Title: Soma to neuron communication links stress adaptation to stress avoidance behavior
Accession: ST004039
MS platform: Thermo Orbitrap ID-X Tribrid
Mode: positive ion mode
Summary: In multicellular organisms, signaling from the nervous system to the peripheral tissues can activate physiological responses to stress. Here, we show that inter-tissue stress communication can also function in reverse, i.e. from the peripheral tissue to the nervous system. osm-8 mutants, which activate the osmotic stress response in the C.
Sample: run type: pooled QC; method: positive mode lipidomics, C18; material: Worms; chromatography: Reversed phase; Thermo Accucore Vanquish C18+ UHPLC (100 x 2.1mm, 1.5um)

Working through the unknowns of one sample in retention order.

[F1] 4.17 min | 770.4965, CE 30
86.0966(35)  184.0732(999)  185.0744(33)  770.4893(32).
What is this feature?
Likely formula C41H72NO10P ([M+H]+, ion C41H73NO10P+). (p = 0.72).
Fragment ions: 184.0732 C5H15NO4P+; 770.4893 C41H73NO10P+ (precursor)

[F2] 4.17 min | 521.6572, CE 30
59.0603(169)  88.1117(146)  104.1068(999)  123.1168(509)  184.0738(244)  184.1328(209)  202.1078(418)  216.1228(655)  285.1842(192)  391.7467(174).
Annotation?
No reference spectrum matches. No formula scored well. Small ions: 123.1168 C9H15+, 104.1068 C5H14NO+, 88.1117 C5H14N+, 59.0603 C2H7N2+. The spectrum may be mixed.

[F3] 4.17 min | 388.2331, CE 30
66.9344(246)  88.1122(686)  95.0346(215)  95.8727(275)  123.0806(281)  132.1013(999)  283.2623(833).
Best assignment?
Ion formula probably C19H34NO7+. This ion alone may not settle the call. (p = 0.69) The spectrum may be mixed.
Fragment ions: 88.1122 C5H14N+; 95.0346 C2H7O4+; 123.0806 C8H11O+; 132.1013 C6H14NO2+

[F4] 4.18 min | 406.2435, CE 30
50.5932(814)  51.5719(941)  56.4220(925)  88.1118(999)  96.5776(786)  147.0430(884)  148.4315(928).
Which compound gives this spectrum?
Ion formula probably C19H36NO8+. This scan alone may not settle the call. Much of the strong signal is not assigned to this ion.

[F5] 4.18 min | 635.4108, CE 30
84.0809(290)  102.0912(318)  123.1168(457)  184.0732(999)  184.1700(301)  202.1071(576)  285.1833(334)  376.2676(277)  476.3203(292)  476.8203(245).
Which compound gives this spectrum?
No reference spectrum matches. No formula scored well. Small ions: 123.1168 C9H15+, 102.0912 C5H12NO+, 84.0809 C5H10N+. The spectrum may be mixed.

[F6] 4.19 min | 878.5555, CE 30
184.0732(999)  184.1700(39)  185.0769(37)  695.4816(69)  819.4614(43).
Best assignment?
Ion formula probably C48H81NO11P+. (p = 0.58).
Fragment ions: 184.0732 C5H15NO4P+

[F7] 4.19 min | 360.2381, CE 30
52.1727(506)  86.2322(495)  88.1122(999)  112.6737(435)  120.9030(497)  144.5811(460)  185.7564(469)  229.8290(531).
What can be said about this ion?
Ion formula probably C18H34NO6+. This scan alone may not settle the call. Much of the strong signal is not assigned to this ion. The spectrum may be mixed.

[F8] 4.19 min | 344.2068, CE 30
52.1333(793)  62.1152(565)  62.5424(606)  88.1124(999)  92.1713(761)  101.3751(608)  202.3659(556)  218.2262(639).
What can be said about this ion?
Ion formula probably C17H30NO6+. This ion alone may not settle the call. Much of the strong signal is not assigned to this ion. The spectrum may be mixed.

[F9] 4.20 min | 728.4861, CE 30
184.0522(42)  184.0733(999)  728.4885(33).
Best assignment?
Likely the lipid PS 33:2 (C39H72NO10P, [M+H-H2O]+). (p = 0.72).
Fragment ions: 184.0733 C5H15NO4P+; 728.4885 C39H71NO9P+ (precursor)

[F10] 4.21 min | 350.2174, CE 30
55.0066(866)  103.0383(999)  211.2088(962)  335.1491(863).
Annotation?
Ion formula probably C16H32NO7+. This ion alone may not settle the call.

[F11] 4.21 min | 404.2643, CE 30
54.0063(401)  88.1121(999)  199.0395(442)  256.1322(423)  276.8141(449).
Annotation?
Ion formula probably C20H38NO7+. This scan alone may not settle the call.

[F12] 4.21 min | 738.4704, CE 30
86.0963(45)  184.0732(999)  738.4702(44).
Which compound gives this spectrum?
A weak lead: PS O-34:6, C40H68NO9P, [M+H]+. (p = 0.55).
Fragment ions: 86.0963 C5H12N+; 184.0732 C5H15NO4P+; 738.4702 C40H69NO9P+ (precursor)

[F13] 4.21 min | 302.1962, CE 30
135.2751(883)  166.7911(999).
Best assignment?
Ion formula probably C15H28NO5+. This scan alone may not settle the call. Much of the strong signal is not assigned to this ion.

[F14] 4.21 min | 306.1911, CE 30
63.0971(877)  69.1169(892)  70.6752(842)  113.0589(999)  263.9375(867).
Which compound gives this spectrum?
Ion formula probably C14H28NO6+. This scan alone may not settle the call. Much of the strong signal is not assigned to this ion.

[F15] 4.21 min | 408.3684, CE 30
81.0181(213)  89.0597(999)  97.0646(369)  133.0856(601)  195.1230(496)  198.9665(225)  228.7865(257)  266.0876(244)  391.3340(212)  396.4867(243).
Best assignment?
Ion formula probably C22H50NO5+. (p = 0.52) The spectrum may be mixed.
Chance of each structure for C22H46O5 [M+NH4]+: 2-[2-[2-(2-tetradecoxyethoxy)ethoxy]ethoxy]ethanol, CCCCCCCCCCCCCCOCCOCCOCCOCCO, p=0.22; none of these, p=0.78
Fragment ions: 81.0181 CH5O4+; 97.0646 C6H9O+; 195.1230 C8H19O5+

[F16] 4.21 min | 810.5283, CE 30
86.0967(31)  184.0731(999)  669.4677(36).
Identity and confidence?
Likely formula C44H76NO10P ([M+H]+, ion C44H77NO10P+). Likely class: Glycerophospholipids. (p = 0.89).
Chance of each structure: CCCCCCCCCCCCCCCC(=O)OCC(COP(=O)([O-])OCC[N+](C)(C)C)OC(=O)CCCC=CCC1C=CC(=O)C1=CC1OC1CCCCC as [M+H]+, p=0.04; CCCCCC=CC=CC(=O)CCCCCCCC(=O)OC(COC(=O)CCCCCCCCc1oc(CCC)c(C)c1C)COP(=O)(O)OCC[N+](C)(C)C as [M+H]+, p=0.03; CCC=CCC(O)C=CC=CCCCCCCCC(=O)OC(COC(=O)CCCCCCCCc1oc(CCC)c(C)c1C)COP(=O)(O)OCC[N+](C)(C)C as [M+H]+, p=0.03; CCC=CCC(O)C=CC=CCCCCCCCC(=O)OCC(COP(=O)(O)OCC[N+](C)(C)C)OC(=O)CCCCCCCCc1oc(CCC)c(C)c1C as [M+H]+, p=0.03; none of these, p=0.87
Fragment ions: 184.0731 C5H15NO4P+

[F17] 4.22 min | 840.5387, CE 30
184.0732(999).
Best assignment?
Ion formula probably C45H79NO11P+. This ion alone may not settle the call. (p = 0.52) The spectrum may be mixed.
Fragment ions: 184.0732 C5H15NO4P+

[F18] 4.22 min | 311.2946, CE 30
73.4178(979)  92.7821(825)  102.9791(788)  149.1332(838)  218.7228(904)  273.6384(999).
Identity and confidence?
Composition C20H39O2+; not identified further. This scan alone may not settle the call. Much of the strong signal is not assigned to this ion. The spectrum may be mixed.

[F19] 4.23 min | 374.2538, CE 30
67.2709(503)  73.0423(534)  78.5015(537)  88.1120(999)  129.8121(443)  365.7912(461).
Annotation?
Ion formula probably C19H36NO6+. This scan alone may not settle the call. Much of the strong signal is not assigned to this ion. The spectrum may be mixed.

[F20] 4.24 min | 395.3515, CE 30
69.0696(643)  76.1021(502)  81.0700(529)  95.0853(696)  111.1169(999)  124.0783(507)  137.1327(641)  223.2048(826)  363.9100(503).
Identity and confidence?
A weak lead: MG 22:1, C25H48O4, [M+H-H2O]+. This scan alone may not settle the call. (p = 0.51) The spectrum may be mixed.
Fragment ions: 69.0696 C5H9+; 81.0700 C6H9+; 95.0853 C7H11+; 111.1169 C8H15+; 137.1327 C10H17+; 223.2048 C15H27O+

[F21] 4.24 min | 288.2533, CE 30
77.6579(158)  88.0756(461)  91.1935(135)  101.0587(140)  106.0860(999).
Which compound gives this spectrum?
Likely formula C16H33NO3 ([M+H]+, ion C16H34NO3+). (p = 0.73) The spectrum may be mixed.
Chance of each structure for C16H33NO3 [M+H]+: Lauryl diethanolamide, CCCCCCCCCCCC(=O)N(CCO)CCO, p=0.32; none of these, p=0.68
Fragment ions: 88.0756 C4H10NO+; 101.0587 C5H9O2+; 106.0860 C4H12NO2+

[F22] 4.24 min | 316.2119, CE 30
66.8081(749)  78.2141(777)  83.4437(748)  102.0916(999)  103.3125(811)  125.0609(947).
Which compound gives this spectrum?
Composition C16H30NO5+; not identified further. This scan alone may not settle the call. Much of the strong signal is not assigned to this ion.

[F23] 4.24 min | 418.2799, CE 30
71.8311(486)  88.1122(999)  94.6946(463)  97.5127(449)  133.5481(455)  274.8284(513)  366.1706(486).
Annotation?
Composition C21H40NO7+; not identified further. This scan alone may not settle the call. Much of the strong signal is not assigned to this ion. The spectrum may be mixed.

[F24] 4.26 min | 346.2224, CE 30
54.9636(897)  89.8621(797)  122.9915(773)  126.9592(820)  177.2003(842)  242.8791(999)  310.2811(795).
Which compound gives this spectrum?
Composition C17H32NO6+; not identified further. This scan alone may not settle the call. Much of the strong signal is not assigned to this ion.

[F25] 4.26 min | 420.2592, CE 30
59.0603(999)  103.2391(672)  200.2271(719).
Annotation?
Ion formula probably C20H38NO8+. This scan alone may not settle the call. Much of the strong signal is not assigned to this ion.

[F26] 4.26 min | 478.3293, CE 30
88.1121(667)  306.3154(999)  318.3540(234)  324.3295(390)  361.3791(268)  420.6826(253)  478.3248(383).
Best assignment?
Likely the lipid LPE O-19:2 (C24H48NO6P, [M+H]+). This scan alone may not settle the call. (p = 0.86) The spectrum may be mixed.
Fragment ions: 88.1121 C5H14N+; 306.3154 C21H40N+; 478.3248 C24H49NO6P+ (precursor)

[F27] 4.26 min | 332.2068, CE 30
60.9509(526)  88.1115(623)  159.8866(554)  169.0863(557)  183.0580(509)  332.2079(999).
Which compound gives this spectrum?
Ion formula probably C16H30NO6+. This scan alone may not settle the call.

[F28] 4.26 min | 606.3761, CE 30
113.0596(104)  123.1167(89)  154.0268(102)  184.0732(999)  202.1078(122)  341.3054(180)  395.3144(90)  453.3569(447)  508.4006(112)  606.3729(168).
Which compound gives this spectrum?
Ion formula probably C30H57NO9P+. The call may need more than this one scan. (p = 0.82) The spectrum may be mixed.
Fragment ions: 113.0596 C6H9O2+; 123.1167 C9H15+; 154.0268 C3H9NO4P+; 184.0732 C5H15NO4P+; 202.1078 C9H16NO4+; 341.3054 C21H41O3+; 395.3144 C24H43O4+; 453.3569 C27H49O5+; 606.3729 C30H57NO9P+ (precursor)

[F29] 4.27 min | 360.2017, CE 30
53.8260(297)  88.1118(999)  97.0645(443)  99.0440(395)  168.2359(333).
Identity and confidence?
Composition C17H30NO7+; not identified further. This ion alone may not settle the call. (p = 0.91) The spectrum may be mixed.
Fragment ions: 88.1118 C5H14N+; 97.0645 C6H9O+; 99.0440 C5H7O2+

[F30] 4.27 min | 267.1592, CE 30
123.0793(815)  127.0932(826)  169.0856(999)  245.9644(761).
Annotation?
Ion formula probably C15H23O4+. This scan alone may not settle the call. (p = 0.87) The spectrum may be mixed.
Fragment ions: 123.0793 C8H11O+; 169.0856 C9H13O3+ loss of C6H10O

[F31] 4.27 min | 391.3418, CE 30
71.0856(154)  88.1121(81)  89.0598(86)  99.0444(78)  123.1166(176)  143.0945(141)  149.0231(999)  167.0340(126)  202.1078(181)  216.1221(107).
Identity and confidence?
Ion formula probably C22H47O5+. The spectrum may be mixed.

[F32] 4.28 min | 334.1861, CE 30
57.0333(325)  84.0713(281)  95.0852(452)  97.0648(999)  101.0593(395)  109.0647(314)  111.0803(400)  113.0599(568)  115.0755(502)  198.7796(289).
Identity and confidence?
Ion formula probably C15H28NO7+. This scan alone may not settle the call. (p = 0.88).
Fragment ions: 57.0333 C3H5O+; 95.0852 C7H11+; 97.0648 C6H9O+; 101.0593 C5H9O2+; 109.0647 C7H9O+; 111.0803 C7H11O+; 113.0599 C6H9O2+; 115.0755 C6H11O2+

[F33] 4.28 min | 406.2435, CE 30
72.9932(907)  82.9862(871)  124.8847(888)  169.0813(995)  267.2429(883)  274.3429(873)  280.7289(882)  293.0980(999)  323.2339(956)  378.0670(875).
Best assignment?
Ion formula probably C19H36NO8+. This scan alone may not settle the call. Much of the strong signal is not assigned to this ion.

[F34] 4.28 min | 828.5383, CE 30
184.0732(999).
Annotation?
Tentatively CCCCCC=CCC1C(=CC2OC2CCCC(=O)OC(COC(=O)CCCCCCCCCCCCCCC)COP(=O)([O-])OCC[N+](C)(C)C)C(=O)CC1O or a related isomer (C44H78NO11P, [M+H]+). Likely class: Glycerophospholipids. (p = 0.50).
Chance of each structure for C44H78NO11P [M+H]+: CCCCCC=CCC1C(=CC2OC2CCCC(=O)OC(COC(=O)CCCCCCCCCCCCCCC)COP(=O)([O-])OCC[N+](C)(C)C)C(=O)CC1O, p=0.41; CCCCCCC=CCCCCCCCC(=O)OCC(COP(=O)([O-])OCC[N+](C)(C)C)OC(=O)CCCC=CCC1C(=O)CC(O)C1C=CC(O)CCCCC, p=0.03; none of these, p=0.56
Fragment ions: 184.0732 C5H15NO4P+
